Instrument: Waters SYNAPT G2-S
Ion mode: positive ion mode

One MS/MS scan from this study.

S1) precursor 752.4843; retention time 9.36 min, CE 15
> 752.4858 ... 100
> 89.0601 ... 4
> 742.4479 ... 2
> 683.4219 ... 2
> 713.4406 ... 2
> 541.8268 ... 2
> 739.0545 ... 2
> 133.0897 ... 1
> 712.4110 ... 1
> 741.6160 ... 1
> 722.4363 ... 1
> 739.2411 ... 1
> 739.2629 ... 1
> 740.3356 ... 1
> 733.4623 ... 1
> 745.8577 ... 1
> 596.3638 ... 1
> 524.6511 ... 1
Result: Reads as multiply charged ion. Another ion of the same compound would help confirm this. The spectrum may be mixed.
